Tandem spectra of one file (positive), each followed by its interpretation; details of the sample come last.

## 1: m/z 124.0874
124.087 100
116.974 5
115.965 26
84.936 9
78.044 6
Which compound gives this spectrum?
Best ion formula, uncertain: C6H10N3+. This scan alone may not settle the call. Observed at 481 s.

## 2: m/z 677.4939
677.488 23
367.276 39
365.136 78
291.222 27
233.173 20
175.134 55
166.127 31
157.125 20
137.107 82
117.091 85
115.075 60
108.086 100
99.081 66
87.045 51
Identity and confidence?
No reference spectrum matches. Formula: undetermined. Small ions: 137.107 C8H13N2+, 117.091 C6H13O2+, 99.081 C6H11O+, 87.045 C4H7O2+. Observed at 471 s.

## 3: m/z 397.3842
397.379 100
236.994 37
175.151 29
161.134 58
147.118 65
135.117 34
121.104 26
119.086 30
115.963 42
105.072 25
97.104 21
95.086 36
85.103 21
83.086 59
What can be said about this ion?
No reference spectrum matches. Formula: undetermined. Small ions: 135.117 C10H15+, 119.086 C9H11+, 95.086 C7H11+, 83.086 C6H11+. Observed at 479 s.

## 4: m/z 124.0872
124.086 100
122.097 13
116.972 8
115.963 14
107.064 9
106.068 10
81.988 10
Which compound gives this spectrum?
C6H10N3+; most likely C6H9N3 as [M+H]+. No structure assigned. Observed at 473 s.

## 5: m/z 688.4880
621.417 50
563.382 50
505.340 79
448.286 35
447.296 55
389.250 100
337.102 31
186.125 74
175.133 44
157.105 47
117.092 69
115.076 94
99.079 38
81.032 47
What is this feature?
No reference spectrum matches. Formula: undetermined. Small ions: 117.092 C6H13O2+, 115.076 C6H11O2+. Observed at 473 s.

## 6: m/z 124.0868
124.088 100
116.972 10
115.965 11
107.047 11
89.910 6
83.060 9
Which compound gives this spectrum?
Composition C6H10N3+; not identified further. This scan alone may not settle the call. Observed at 484 s.

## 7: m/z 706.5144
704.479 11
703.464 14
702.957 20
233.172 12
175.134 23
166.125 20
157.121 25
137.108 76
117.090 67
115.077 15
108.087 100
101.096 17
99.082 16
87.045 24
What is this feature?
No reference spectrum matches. Formula: undetermined. Small ions: 137.108 C8H13N2+, 87.045 C4H7O2+. Observed at 483 s.

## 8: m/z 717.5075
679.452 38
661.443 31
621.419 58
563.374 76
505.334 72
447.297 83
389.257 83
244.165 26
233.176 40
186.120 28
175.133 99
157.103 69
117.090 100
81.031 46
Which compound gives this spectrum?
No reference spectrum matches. Formula: undetermined. Losses from the precursor: C4H8 to 661.443. Observed at 484 s.

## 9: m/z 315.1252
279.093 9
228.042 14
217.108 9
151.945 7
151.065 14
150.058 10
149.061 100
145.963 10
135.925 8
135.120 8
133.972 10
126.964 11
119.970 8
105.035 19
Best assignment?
Composition C18H19O5+; not identified further. This scan alone may not settle the call. Some main peaks are unassigned, so the spectrum may be mixed. Observed at 464 s.

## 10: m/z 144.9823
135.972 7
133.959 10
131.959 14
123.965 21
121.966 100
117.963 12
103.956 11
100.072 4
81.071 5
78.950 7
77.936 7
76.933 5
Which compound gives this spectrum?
Reads as inorganic or metal-containing ion. Observed at 478 s.

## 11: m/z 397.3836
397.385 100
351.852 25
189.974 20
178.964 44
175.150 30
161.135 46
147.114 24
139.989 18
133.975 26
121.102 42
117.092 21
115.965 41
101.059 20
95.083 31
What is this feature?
Best ion formula, uncertain: C29H49+. This scan alone may not settle the call. Some main peaks are unassigned, so the spectrum may be mixed. Observed at 481 s.

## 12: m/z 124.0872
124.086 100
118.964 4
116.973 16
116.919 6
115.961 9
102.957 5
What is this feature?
Best ion formula, uncertain: C6H10N3+. Observed at 467 s.

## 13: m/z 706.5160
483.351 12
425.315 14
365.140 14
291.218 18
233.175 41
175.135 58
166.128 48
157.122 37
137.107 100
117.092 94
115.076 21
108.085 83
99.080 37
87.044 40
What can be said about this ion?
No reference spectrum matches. Formula: undetermined. Small ions: 137.107 C8H13N2+, 117.092 C6H13O2+, 115.076 C6H11O2+, 87.044 C4H7O2+. Observed at 485 s.

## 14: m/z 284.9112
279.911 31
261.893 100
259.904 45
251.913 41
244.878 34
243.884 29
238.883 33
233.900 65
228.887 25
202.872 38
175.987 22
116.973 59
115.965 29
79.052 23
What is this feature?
Reads as inorganic or metal-containing ion. Observed at 483 s.

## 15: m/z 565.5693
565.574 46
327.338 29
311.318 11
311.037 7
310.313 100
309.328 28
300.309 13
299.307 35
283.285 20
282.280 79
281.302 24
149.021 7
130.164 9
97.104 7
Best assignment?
Composition C36H73N2O2+; not identified further. Likely class: Fatty Acyls. This scan alone may not settle the call. Observed at 477 s.
Annotated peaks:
282.280: C18H36NO+
299.307: C18H39N2O+
309.328: C20H41N2+
327.338: C20H43N2O+
565.574: precursor

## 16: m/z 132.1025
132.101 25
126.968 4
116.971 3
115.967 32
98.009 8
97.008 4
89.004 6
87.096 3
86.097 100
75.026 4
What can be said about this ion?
Tentatively Leucine, CC(C)CC(N)C(=O)O or a related isomer (C6H13NO2, [M+H]+). Likely class: Carboxylic acids and derivatives. Observed at 468 s.
Annotated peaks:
86.097: C5H12N+ (CH2O2 lost)
132.101: precursor
Structure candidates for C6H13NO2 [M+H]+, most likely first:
Leucine, CC(C)CC(N)C(=O)O (52%)
Isoleucine, CCC(C)C(N)C(=O)O (7%)
none of these (41%)

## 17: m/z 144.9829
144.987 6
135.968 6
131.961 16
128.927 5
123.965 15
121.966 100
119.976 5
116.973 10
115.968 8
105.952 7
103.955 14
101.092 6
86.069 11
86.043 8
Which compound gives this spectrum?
Reads as inorganic or metal-containing ion. Observed at 468 s.

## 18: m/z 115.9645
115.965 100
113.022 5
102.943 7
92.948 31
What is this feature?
Reads as inorganic or metal-containing ion. This scan alone may not settle the call. Observed at 465 s.

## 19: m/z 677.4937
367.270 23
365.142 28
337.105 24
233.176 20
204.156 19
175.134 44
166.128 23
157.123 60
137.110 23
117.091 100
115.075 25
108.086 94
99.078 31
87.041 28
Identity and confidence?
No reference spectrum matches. Formula: undetermined. Small ions: 157.123 C9H17O2+. Observed at 473 s.

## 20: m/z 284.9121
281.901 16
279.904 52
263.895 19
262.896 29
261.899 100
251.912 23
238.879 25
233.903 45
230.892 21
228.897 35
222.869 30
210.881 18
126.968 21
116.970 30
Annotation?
Reads as inorganic or metal-containing ion. Observed at 478 s.

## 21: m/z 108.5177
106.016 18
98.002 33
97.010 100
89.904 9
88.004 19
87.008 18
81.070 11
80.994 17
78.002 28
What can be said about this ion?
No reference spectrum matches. Formula: undetermined. Observed at 481 s.

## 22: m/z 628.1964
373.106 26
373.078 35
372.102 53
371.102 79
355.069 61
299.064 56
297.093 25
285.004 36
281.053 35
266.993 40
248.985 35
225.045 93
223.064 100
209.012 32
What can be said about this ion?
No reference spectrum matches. Formula: undetermined. Observed at 476 s.

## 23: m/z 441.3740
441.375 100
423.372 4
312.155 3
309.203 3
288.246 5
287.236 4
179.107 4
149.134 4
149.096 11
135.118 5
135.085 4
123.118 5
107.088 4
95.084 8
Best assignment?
Best ion formula, uncertain: C30H49O2+. Observed at 467 s.

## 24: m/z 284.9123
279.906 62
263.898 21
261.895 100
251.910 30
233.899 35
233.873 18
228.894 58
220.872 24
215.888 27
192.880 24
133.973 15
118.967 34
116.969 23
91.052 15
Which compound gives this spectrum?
Reads as inorganic or metal-containing ion. Observed at 483 s.

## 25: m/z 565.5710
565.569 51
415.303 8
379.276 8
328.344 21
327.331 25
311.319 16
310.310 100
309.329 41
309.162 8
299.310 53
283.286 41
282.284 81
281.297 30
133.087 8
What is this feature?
Best ion formula, uncertain: C36H73N2O2+. This scan alone may not settle the call. Observed at 479 s.
Annotated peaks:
281.297: C18H37N2+
310.310: C20H40NO+
565.569: precursor
Structure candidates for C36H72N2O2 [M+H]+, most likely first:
N-[2-(hexadecanoylamino)ethyl]octadecanamide, CCCCCCCCCCCCCCCCCC(=O)NCCNC(=O)CCCCCCCCCCCCCCC (15%)
N-[4-(hexadecanoylamino)butyl]hexadecanamide, CCCCCCCCCCCCCCCC(=O)NCCCCNC(=O)CCCCCCCCCCCCCCC (8%)
none of these (77%)

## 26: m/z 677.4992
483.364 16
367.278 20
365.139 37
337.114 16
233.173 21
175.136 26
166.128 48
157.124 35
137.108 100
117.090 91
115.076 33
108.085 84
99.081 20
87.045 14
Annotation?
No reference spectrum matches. Formula: undetermined. Small ions: 137.108 C8H13N2+, 115.076 C6H11O2+, 99.081 C6H11O+, 87.045 C4H7O2+. Observed at 472 s.

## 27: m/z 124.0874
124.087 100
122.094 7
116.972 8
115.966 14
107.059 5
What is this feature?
C6H10N3+; most likely C6H9N3 as [M+H]+. No structure assigned. Observed at 482 s.

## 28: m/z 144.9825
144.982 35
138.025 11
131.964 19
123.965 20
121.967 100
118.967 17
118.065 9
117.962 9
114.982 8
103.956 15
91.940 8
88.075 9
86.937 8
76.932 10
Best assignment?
Reads as inorganic or metal-containing ion. Observed at 482 s.

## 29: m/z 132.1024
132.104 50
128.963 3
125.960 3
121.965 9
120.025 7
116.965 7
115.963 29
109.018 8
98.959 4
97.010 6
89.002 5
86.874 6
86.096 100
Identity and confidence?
Tentatively Leucine, CC(C)CC(N)C(=O)O or a related isomer (C6H13NO2, [M+H]+). Likely class: Carboxylic acids and derivatives. Observed at 467 s.
Annotated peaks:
86.096: C5H12N+ (CH2O2 lost)
Structure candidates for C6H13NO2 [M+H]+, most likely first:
Leucine, CC(C)CC(N)C(=O)O (50%)
Isoleucine, CCC(C)C(N)C(=O)O (7%)
none of these (43%)

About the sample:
Source: Homo sapiens
Instrument: maXis
Study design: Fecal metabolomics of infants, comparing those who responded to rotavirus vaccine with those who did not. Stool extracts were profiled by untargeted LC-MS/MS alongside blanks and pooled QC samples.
Sample metadata: cesarean delivery: No; material: stool; extract: 90% ethanol; clinical group: rotavirus vaccine responder; treatment: antibiotic use: Never
Data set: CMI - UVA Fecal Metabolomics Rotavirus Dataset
Keywords: CMI, GNPS, Fecal, Metabolomics
Accession: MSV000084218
